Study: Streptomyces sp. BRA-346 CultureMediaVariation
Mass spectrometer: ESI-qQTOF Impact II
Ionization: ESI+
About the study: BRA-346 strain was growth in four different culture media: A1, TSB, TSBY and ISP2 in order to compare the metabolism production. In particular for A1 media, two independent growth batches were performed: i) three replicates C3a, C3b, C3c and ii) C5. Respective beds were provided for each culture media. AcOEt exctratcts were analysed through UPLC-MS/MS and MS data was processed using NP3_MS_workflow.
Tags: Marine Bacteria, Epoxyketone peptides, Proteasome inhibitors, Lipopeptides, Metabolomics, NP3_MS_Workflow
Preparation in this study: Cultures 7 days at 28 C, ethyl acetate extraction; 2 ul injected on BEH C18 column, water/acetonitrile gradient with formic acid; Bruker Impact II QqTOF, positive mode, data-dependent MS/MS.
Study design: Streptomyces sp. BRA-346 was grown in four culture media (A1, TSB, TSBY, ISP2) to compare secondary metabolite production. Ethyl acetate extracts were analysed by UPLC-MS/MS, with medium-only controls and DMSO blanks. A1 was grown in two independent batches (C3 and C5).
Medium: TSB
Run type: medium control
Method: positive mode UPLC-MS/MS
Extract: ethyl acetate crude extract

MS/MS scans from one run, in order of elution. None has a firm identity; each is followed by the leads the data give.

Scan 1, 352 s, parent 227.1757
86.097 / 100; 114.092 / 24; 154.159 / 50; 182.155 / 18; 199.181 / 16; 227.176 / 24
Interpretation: [M+H]+ of C12H22N2O2; a weak lead is Cyclo(L-leucyl-leucyl), CC(C)CC1NC(=O)C(CC(C)C)NC1=O or something close to it. Confidence 0.52.
Candidates for C12H22N2O2 [M+H]+, with the chance of each: Cyclo(L-leucyl-leucyl), CC(C)CC1NC(=O)C(CC(C)C)NC1=O (0.52) | Cyclo-(Leu-Ile), CCC(C)C1N=C(O)C(CC(C)C)N=C1O (0.04) | not listed (0.44)
Peaks: m/z 227.176 C12H23N2O2+ (precursor) | m/z 199.181 C11H23N2O+ (loss of CO) | m/z 182.155 C11H20NO+ (loss of CH3NO) | m/z 154.159 C10H20N+ (loss of C2H3NO2) | m/z 114.092 C6H12NO+ (loss of C6H11NO) | m/z 86.097 C5H12N+ (loss of C7H11NO2)

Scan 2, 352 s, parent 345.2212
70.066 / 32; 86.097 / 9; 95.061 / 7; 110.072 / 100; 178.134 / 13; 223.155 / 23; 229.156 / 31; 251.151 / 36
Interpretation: Fragments with one fitting formula: 110.072 C5H8N3+, 95.061 C5H7N2+, 86.097 C5H12N+, 70.066 C4H8N+. Commonly read as 110.072 (histidine immonium), 70.066 (proline immonium), though other structures fit. Formula: undetermined. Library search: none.

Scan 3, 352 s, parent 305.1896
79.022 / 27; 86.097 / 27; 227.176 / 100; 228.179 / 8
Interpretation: Ranked ion formulas (unconfirmed): C14H29N2O3S+ 0.58. The first would be C14H28N2O3S as [M+H]+. Under C14H29N2O3S+: peaks explained: 227.176 C12H23N2O2+, 86.097 C5H12N+, 79.022 C2H7OS+. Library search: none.

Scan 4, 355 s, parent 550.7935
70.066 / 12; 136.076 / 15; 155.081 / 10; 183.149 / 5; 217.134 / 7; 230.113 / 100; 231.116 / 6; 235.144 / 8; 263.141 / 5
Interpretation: Fragments with one fitting formula: 136.076 C8H10NO+, 70.066 C4H8N+. Commonly read as 136.076 (tyrosine immonium), though other structures fit. Formula: undetermined. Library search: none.

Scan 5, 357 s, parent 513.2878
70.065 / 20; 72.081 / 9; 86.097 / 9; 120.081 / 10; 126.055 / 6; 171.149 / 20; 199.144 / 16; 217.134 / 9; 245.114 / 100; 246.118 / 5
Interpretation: Fragments with one fitting formula: 126.055 C6H8NO2+, 120.081 C8H10N+, 86.097 C5H12N+, 72.081 C4H10N+, 70.065 C4H8N+. Commonly read as 70.065 (proline immonium), though other structures fit. Formula: undetermined. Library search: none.

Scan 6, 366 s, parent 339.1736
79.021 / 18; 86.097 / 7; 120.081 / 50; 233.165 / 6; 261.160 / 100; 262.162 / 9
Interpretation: Ranked ion formulas (unconfirmed): C17H27N2O3S+ 0.80. The first would be C17H26N2O3S as [M+H]+. Under C17H27N2O3S+: fragments: 261.160 C15H21N2O2+, 233.165 C14H21N2O+, 120.081 C8H10N+, 86.097 C5H12N+, 79.021 C2H7OS+. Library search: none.

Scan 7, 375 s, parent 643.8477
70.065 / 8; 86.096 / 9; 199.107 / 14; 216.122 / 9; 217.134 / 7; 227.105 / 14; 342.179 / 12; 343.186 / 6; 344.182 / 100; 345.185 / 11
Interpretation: Fragments with one fitting formula: 86.096 C5H12N+, 70.065 C4H8N+. Formula: undetermined. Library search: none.

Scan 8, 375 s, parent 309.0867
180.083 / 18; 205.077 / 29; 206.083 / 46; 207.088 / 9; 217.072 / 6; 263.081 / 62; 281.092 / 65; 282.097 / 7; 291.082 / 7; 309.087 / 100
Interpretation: [M+H]+ of C17H12N2O4; best candidate, uncertain: Flazin, O=C(O)c1cc2c([nH]c3ccccc32)c(-c2ccc(CO)o2)n1. Confidence 0.51.
Candidates for C17H12N2O4 [M+H]+, with the chance of each: Flazin, O=C(O)c1cc2c([nH]c3ccccc32)c(-c2ccc(CO)o2)n1 (0.51) | O=C1c2ncccc2-c2[nH]c(=O)c3cc(CO)c(CO)cc3c21 (0.03) | not listed (0.46)
Peaks: m/z 309.087 C17H13N2O4+ (precursor) | m/z 281.092 C16H13N2O3+ (loss of CO) | m/z 263.081 C16H11N2O2+ (loss of CH2O2) | m/z 206.083 C14H10N2+•

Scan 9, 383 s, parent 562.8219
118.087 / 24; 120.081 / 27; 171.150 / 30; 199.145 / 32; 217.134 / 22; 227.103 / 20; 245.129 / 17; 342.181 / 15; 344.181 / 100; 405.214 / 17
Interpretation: Fragments with one fitting formula: 171.150 C9H19N2O+, 120.081 C8H10N+, 118.087 C5H12NO2+. Commonly read as 120.081 (phenylalanine immonium), though other structures fit. Formula: undetermined. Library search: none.

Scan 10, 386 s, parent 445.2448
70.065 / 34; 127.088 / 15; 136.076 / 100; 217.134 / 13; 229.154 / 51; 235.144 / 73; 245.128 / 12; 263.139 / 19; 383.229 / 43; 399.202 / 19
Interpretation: Precursor loses C2H6O to 399.202. Fragments with one fitting formula: 136.076 C8H10NO+, 70.065 C4H8N+. Commonly read as 136.076 (tyrosine immonium), 70.065 (proline immonium), though other structures fit. Ranked ion formulas (unconfirmed): C23H33N4O5+ 0.32. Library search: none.

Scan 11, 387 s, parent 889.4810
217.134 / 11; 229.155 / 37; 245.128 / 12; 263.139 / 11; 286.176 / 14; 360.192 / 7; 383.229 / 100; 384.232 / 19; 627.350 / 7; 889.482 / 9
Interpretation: [M+H]+ of C46H64N8O10; a weak lead is CCC(C)C(NC(=O)C1CCCN1C(=O)CNC(=O)C1CCCN1C(=O)C(Cc1ccccc1)NC(=O)C1CCCN1C(=O)C(Cc1ccc(O)cc1)NC(=O)C(N)C(C)C)C(=O)O or something close to it. Class: Carboxylic acids and derivatives. Confidence 0.51.
Candidates for C46H64N8O10 [M+H]+, with the chance of each: CCC(C)C(NC(=O)C1CCCN1C(=O)CNC(=O)C1CCCN1C(=O)C(Cc1ccccc1)NC(=O)C1CCCN1C(=O)C(Cc1ccc(O)cc1)NC(=O)C(N)C(C)C)C(=O)O (0.38) | not listed (0.62)
Peaks: m/z 889.482 C46H65N8O10+ (precursor) | m/z 286.176 C13H24N3O4+ | m/z 263.139 C14H19N2O3+ | m/z 245.128 C14H17N2O2+ | m/z 229.155 C11H21N2O3+ | m/z 217.134 C13H17N2O+

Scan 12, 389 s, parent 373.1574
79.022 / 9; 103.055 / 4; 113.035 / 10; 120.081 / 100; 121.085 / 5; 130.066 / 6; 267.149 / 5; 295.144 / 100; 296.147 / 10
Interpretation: Ranked ion formulas (unconfirmed): C20H25N2O3S+ 0.73. The first would be C20H24N2O3S as [M+H]+. Under C20H25N2O3S+: fragments: 295.144 C18H19N2O2+, 267.149 C17H19N2O+, 130.066 C9H8N+, 120.081 C8H10N+, 113.035 C4H5N2O2+, 103.055 C8H7+, 79.022 C2H7OS+. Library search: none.

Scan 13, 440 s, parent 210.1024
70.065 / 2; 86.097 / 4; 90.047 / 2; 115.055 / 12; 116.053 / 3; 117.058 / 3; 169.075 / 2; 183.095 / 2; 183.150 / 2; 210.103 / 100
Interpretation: C13H12N3+; most likely C13H11N3 as [M+H]+. No structure assigned.

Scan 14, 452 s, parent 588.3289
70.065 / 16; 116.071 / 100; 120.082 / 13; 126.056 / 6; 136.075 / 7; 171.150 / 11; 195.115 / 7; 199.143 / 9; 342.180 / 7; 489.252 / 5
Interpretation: Fragments with one fitting formula: 171.150 C9H19N2O+, 116.071 C5H10NO2+, 70.065 C4H8N+. Commonly read as 70.065 (proline immonium), though other structures fit. Formula: undetermined. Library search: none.

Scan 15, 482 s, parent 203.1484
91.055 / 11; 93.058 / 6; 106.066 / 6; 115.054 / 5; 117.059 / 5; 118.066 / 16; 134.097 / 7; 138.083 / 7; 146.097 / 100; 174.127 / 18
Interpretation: Formula: undetermined. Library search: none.
